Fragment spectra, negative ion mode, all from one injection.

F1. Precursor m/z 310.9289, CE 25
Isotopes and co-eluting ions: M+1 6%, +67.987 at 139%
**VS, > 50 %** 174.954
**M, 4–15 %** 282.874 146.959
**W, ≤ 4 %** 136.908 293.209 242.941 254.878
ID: Likely inorganic or metal-containing ion. Estimated probability 0.80. Eluted at 21.9 min.

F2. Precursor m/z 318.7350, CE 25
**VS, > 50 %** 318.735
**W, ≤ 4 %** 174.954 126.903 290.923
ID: Likely inorganic or metal-containing ion. This scan alone may not settle the call. Estimated probability 0.78. Eluted at 22.0 min.

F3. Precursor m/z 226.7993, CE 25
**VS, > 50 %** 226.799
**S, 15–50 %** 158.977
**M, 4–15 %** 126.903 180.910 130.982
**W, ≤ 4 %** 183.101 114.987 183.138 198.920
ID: Likely inorganic or metal-containing ion. Estimated probability 0.80. Eluted at 22.0 min.

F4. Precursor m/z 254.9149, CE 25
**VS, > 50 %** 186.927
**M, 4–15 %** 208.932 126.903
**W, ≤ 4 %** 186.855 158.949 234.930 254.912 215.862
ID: Likely inorganic or metal-containing ion. Estimated probability 0.80. The spectrum may be mixed. Eluted at 22.0 min.

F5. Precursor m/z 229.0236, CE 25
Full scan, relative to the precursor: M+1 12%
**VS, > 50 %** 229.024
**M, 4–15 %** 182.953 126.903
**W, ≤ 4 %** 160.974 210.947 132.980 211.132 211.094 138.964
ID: Likely inorganic or metal-containing ion. Estimated probability 0.80. Eluted at 22.0 min.

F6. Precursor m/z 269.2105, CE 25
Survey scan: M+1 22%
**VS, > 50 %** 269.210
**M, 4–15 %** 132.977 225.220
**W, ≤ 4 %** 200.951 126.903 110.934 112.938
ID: Composition C16H29O3-; not identified further. This scan alone may not settle the call. Eluted at 22.0 min.

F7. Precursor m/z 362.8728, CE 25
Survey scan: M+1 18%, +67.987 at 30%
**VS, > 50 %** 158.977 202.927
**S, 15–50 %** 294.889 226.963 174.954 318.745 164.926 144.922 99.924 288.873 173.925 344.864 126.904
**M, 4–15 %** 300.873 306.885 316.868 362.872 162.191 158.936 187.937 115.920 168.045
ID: Likely inorganic or metal-containing ion. Estimated probability 0.80. Eluted at 22.0 min.

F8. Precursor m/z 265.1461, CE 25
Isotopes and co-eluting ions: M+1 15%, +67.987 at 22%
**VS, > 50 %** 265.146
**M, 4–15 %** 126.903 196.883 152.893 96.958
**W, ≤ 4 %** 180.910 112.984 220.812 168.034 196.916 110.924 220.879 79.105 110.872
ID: Likely inorganic or metal-containing ion. Estimated probability 0.80. Eluted at 22.0 min.

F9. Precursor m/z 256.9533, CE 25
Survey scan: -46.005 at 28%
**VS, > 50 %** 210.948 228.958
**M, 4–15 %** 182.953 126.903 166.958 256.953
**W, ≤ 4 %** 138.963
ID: Likely inorganic or metal-containing ion. Estimated probability 0.80. Eluted at 22.0 min.

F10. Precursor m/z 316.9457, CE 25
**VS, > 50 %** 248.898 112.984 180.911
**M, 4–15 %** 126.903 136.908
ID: Likely inorganic or metal-containing ion. Estimated probability 0.80. The spectrum may be mixed. Eluted at 22.0 min.

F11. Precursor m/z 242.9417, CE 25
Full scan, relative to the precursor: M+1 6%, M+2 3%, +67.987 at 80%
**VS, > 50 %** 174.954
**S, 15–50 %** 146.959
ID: Likely inorganic or metal-containing ion. This scan alone may not settle the call. Estimated probability 0.78. Eluted at 22.0 min.

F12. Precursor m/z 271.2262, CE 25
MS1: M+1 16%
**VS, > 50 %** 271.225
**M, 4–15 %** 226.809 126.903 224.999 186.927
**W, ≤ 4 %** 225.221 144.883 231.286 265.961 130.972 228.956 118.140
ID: Best ion formula, uncertain: C16H31O3-. Eluted at 22.0 min.

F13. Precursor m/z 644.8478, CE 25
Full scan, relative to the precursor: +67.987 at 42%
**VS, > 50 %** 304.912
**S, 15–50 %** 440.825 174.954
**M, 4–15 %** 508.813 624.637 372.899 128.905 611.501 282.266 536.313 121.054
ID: Likely inorganic or metal-containing ion. Estimated probability 0.80. Eluted at 22.0 min.

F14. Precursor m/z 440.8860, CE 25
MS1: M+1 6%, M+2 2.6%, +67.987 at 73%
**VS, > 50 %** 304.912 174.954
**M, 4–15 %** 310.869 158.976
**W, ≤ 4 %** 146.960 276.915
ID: Likely inorganic or metal-containing ion. This scan alone may not settle the call. Estimated probability 0.78. Eluted at 22.1 min.

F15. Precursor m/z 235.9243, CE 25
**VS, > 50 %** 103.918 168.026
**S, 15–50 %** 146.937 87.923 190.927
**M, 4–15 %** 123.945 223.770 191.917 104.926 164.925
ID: Likely inorganic or metal-containing ion. Estimated probability 0.80. Eluted at 22.1 min.

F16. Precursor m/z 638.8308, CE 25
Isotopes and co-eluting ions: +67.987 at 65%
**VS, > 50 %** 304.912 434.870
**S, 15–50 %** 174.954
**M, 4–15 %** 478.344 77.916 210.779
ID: Likely inorganic or metal-containing ion. Estimated probability 0.80. Eluted at 22.1 min.

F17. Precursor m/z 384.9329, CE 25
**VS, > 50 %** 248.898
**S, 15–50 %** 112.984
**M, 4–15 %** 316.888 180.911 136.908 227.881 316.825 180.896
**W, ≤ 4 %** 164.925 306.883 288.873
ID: Likely inorganic or metal-containing ion. Estimated probability 0.80. The spectrum may be mixed. Eluted at 22.1 min.

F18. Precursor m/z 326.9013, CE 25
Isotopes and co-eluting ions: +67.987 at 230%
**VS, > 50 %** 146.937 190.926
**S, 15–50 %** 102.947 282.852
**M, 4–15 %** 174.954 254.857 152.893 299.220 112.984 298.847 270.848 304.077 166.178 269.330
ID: Likely inorganic or metal-containing ion. Estimated probability 0.80. Eluted at 22.1 min.

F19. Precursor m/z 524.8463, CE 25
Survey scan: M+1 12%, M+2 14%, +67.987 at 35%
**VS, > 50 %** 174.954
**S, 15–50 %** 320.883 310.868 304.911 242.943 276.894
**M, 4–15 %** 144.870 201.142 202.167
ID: Likely inorganic or metal-containing ion. Estimated probability 0.80. Eluted at 22.1 min.

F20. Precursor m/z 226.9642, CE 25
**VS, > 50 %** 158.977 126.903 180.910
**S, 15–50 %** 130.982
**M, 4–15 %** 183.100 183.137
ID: Likely inorganic or metal-containing ion. Estimated probability 0.80. The spectrum may be mixed. Eluted at 22.1 min.

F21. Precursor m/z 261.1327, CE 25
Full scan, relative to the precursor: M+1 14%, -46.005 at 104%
**VS, > 50 %** 187.096 [C9H15O4- (loss of C3H6O2)]
**S, 15–50 %** 261.133 [precursor] 125.095 [C8H13O-] 126.903
**M, 4–15 %** 214.924 90.932
**W, ≤ 4 %** 146.921
ID: Best ion formula, uncertain: C12H21O6-. This scan alone may not settle the call. Estimated probability 0.83. Eluted at 22.2 min.

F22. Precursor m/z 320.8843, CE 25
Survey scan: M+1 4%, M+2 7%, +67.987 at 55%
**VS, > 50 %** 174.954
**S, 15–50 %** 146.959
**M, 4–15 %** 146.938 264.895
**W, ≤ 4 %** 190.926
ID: Likely inorganic or metal-containing ion. Estimated probability 0.80. Eluted at 22.2 min.

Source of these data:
Organism or sample type: Mus musculus
MS platform: Thermo Q Exactive Plus Orbitrap
Run details: genotype: LBP overexpression knock-in (LBP KI/KI); material: liver; method: negative mode, reversed phase C18; time: 16 weeks; treatment: normal diet; chromatography: Reversed phase; ACQUITY UPLC CSH C18 (100 x 2.1mm,1.7um)
Project: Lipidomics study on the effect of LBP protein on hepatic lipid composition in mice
